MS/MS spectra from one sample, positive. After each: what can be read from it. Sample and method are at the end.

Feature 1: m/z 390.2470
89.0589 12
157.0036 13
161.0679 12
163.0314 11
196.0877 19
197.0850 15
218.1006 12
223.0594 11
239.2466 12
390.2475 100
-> Best ion formula, uncertain: C23H36NO2S+. This scan alone may not settle the call. RT 446 s.

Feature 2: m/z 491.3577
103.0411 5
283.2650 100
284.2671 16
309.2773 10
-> Ion formula C26H51O8+; adduct and structure open. This scan alone may not settle the call. RT 449 s.

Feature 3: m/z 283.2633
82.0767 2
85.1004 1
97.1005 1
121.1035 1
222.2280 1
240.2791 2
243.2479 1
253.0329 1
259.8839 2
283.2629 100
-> Best ion formula, uncertain: C18H35O2+. May be an in-source fragment. RT 450 s.

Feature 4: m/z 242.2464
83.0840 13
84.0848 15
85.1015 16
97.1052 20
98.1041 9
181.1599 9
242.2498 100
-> Ion formula C15H32NO+; adduct and structure open. This scan alone may not settle the call. RT 452 s.

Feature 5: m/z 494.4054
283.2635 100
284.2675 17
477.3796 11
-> Ion formula C26H56NO7+; adduct and structure open. Much of the strong signal is not assigned to this ion. RT 455 s.

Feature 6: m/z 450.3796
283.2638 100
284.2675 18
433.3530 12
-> Ion formula C24H52NO6+; adduct and structure open. Much of the strong signal is not assigned to this ion. RT 456 s.

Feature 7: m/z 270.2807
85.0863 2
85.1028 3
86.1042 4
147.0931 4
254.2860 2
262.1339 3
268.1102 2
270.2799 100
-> Ion formula C17H36NO+; adduct and structure open. This scan alone may not settle the call. RT 458 s.

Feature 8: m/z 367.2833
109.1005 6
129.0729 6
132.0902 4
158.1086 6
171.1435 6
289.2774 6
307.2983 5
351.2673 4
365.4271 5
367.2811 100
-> Best ion formula, uncertain: C22H39O4+. This scan alone may not settle the call. RT 459 s.

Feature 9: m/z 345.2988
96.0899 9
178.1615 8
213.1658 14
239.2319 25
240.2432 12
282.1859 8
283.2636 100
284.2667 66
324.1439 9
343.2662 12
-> Ion formula C20H41O4+; adduct and structure open. This scan alone may not settle the call. Much of the strong signal is not assigned to this ion. RT 459 s.

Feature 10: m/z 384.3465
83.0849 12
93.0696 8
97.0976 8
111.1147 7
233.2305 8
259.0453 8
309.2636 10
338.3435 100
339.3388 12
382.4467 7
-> Ion formula C23H46NO3+; adduct and structure open. RT 460 s.

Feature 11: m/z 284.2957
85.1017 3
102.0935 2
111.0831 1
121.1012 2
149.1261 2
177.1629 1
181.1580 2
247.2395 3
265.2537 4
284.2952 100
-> Best ion formula, uncertain: C18H38NO+. RT 460 s.

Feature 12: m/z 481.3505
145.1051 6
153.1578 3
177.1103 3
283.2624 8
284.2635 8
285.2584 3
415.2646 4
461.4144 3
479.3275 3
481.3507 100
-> Best ion formula, uncertain: C26H50NaO6+. Another ion of the same compound would help confirm this. RT 461 s.

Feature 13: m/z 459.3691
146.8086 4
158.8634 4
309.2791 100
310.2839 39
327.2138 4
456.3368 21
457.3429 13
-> Likely formula C26H50O6 ([M+H]+, ion C26H51O6+). Class: Fatty Acyls. (p = 0.81). RT 462 s.
Peaks:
  309.2791 = C20H37O2+

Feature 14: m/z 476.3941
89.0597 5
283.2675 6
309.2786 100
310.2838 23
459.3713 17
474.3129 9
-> Best ion formula, uncertain: C26H54NO6+. This scan alone may not settle the call. Much of the strong signal is not assigned to this ion. RT 462 s.

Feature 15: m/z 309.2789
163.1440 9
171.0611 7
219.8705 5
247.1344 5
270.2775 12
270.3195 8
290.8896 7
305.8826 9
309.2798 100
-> Best ion formula, uncertain: C20H37O2+. RT 462 s.

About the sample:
Species: Homo sapiens
Acquired on: maXis
Study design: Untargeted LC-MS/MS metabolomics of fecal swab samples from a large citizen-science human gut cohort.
Clinical group: healthy
Extract: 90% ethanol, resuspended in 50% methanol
Material: feces
Project: AmericanGut3K dataset
